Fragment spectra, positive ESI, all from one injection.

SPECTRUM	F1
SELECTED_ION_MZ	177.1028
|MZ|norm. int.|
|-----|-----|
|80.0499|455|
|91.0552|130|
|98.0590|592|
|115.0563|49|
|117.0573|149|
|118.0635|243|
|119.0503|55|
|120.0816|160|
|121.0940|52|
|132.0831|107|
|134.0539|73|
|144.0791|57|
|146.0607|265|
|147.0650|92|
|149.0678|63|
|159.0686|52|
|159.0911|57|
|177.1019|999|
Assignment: Mass differences fit CH5N to 146.0607. By mass alone: 159.0911 C10H11N2+, 80.0499 C5H6N+. Formula: undetermined. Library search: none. RT = 0.7 min

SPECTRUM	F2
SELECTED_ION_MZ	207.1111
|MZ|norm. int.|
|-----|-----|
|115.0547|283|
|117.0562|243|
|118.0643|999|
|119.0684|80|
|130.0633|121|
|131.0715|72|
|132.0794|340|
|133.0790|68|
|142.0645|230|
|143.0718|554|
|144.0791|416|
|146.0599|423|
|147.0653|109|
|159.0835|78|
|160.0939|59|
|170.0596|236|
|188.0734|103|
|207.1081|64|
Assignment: The ion is C9H16N2NaO2+. This ion alone may not settle the call. RT = 0.7 min

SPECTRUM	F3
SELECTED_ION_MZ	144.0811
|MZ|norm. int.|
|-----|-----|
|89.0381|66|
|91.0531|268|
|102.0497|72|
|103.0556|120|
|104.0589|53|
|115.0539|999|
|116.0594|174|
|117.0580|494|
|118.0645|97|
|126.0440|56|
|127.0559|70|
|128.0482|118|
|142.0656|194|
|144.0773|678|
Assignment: By mass alone: 118.0645 C8H8N+, 115.0539 C9H7+, 89.0381 C7H5+. Formula: undetermined. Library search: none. RT = 0.8 min

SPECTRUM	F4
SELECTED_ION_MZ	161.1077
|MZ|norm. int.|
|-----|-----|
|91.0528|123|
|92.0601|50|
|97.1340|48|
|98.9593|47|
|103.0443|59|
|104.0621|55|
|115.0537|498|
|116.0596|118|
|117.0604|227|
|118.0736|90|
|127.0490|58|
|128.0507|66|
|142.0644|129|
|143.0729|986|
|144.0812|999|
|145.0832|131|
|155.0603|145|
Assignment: Likely Tryptamine, NCCc1c[nH]c2ccccc12 (C10H12N2, [M+H]+). Likely class: Indoles and derivatives. Estimated probability 0.81. RT = 0.9 min.
Structure candidates for C10H12N2 [M+H]+, most likely first: Tryptamine, NCCc1c[nH]c2ccccc12: 81%; something else: 19%
Annotated peaks: m/z 144.0812 C10H10N+; m/z 143.0729 C10H9N+•; m/z 115.0537 C9H7+

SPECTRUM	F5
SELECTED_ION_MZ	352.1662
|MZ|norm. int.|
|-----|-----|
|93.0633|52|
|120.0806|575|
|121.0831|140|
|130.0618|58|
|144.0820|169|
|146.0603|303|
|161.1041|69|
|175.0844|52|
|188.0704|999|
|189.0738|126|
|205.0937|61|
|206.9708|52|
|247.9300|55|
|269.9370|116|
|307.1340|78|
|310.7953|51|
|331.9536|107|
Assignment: [M+H]+ of C20H21N3O3; probably H-phe-trp-oh, NC(Cc1ccccc1)C(=O)NC(Cc1c[nH]c2ccccc12)C(=O)O or a near isomer. This scan alone may not settle the call. Estimated probability 0.83. RT = 1.9 min.
Structure candidates for C20H21N3O3 [M+H]+, most likely first: H-phe-trp-oh, NC(Cc1ccccc1)C(=O)NC(Cc1c[nH]c2ccccc12)C(=O)O: 83%; something else: 17%
Annotated peaks: m/z 188.0704 C11H10NO2+; m/z 146.0603 C9H8NO+; m/z 120.0806 C8H10N+

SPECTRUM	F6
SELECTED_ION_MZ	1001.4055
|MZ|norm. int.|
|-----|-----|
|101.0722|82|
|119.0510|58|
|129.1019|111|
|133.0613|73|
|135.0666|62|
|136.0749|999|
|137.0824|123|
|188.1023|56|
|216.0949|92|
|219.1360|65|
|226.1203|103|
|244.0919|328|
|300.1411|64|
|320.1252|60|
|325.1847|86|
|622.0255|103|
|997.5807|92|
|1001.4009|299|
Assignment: By mass alone: 129.1019 C6H13N2O+. Formula: undetermined. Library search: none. RT = 2.0 min

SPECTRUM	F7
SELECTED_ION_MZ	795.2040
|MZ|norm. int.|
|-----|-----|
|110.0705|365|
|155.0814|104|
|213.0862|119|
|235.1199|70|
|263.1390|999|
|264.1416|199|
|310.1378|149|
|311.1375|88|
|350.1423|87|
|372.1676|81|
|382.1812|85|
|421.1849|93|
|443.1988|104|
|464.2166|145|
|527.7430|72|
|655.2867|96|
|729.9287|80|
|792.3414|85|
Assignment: By mass alone: 155.0814 C7H11N2O2+, 110.0705 C5H8N3+. Formula: undetermined. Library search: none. RT = 2.1 min

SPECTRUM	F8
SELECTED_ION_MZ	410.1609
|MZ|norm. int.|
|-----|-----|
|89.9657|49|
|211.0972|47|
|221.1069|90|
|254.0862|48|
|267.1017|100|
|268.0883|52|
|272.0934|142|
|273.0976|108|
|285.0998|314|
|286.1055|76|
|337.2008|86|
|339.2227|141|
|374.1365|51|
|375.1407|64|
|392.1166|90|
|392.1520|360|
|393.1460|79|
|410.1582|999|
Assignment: The ion is C23H24NO6+. This scan alone may not settle the call. RT = 2.2 min

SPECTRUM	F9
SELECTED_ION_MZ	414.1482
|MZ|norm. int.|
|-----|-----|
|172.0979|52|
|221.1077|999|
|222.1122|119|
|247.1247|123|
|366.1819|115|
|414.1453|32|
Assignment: Likely formula C21H23N3O4S ([M+H]+, ion C21H24N3O4S+). RT = 2.2 min

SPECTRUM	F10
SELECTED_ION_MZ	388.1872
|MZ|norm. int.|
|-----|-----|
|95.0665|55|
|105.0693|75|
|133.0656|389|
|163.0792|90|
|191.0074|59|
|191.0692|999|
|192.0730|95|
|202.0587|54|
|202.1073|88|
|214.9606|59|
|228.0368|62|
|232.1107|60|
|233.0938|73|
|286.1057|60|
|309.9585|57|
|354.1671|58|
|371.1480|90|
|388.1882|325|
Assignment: Best ion formula, uncertain: C20H26N3O5+. Estimated probability 0.58. RT = 2.3 min.
Annotated peaks: m/z 388.1882 C20H26N3O5+ precursor; m/z 286.1057 C16H16NO4+; m/z 232.1107 C17H14N+; m/z 202.1073 C9H16NO4+; m/z 191.0692 C11H11O3+; m/z 105.0693 C8H9+

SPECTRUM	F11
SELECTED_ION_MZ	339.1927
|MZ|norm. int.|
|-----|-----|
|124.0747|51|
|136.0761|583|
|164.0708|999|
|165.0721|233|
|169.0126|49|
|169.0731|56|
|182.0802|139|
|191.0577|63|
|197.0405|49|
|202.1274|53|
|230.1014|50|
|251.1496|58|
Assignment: By mass alone: 136.0761 C8H10NO+. Tentative formulas, best first: C17H27N2O5+ (79% of fragment height). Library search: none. RT = 2.6 min

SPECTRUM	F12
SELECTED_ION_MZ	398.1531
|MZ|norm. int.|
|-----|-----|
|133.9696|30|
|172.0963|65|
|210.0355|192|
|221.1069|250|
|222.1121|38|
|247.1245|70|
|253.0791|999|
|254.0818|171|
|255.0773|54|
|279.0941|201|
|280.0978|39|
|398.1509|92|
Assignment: Likely O=C(O)COCCN1CCN(C2=Nc3ccccc3Sc3ccccc32)CC1 (C21H23N3O3S, [M+H]+). Likely class: Benzothiazepines. Estimated probability 0.73. RT = 2.9 min.
Structure candidates for C21H23N3O3S [M+H]+, most likely first: O=C(O)COCCN1CCN(C2=Nc3ccccc3Sc3ccccc32)CC1: 73%; something else: 27%
Annotated peaks: m/z 398.1509 C21H24N3O3S+ precursor; m/z 279.0941 C17H15N2S+; m/z 253.0791 C15H13N2S+; m/z 247.1245 C14H19N2S+; m/z 221.1069 C15H13N2+; m/z 172.0963 C8H14NO3+

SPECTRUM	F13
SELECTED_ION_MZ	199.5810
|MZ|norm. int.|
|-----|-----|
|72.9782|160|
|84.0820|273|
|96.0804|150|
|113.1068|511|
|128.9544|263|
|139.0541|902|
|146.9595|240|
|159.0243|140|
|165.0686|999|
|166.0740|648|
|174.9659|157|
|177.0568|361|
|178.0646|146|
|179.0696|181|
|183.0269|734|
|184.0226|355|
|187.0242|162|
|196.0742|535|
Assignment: Formula: undetermined. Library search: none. RT = 2.9 min

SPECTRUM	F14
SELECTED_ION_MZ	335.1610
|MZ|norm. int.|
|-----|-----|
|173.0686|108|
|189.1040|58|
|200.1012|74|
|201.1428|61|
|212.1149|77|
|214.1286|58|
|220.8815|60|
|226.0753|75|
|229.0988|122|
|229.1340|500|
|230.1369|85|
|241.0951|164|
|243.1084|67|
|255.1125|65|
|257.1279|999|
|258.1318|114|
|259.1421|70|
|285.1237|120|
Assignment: Likely formula C17H22N2O5 ([M+H]+, ion C17H23N2O5+). Estimated probability 0.70. RT = 3.0 min.
Annotated peaks: m/z 285.1237 C16H17N2O3+; m/z 259.1421 C15H19N2O2+; m/z 257.1279 C15H17N2O2+; m/z 255.1125 C15H15N2O2+; m/z 229.1340 C14H17N2O+

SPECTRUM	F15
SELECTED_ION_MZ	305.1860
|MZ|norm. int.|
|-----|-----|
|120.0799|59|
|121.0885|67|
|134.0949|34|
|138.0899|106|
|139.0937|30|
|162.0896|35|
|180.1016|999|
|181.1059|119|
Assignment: Tentative formulas, best first: C17H25N2O3+ (50% of fragment height). The first would be C17H24N2O3 as [M+H]+. Assuming C17H25N2O3+: main product ions: 180.1016 C10H14NO2+, 120.0799 C8H10N+. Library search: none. RT = 3.1 min

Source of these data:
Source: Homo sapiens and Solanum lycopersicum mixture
Acquired on: maXis
Preparation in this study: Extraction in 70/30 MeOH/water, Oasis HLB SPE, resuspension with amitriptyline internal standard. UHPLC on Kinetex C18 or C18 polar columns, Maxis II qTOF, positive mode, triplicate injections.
This injection: extract: 70/30 methanol/water, SPE Oasis HLB; material: mixture of human serum (NIST SRM 1950), human fecal extracts and tomato seedling extract; serum percent: 75
Project: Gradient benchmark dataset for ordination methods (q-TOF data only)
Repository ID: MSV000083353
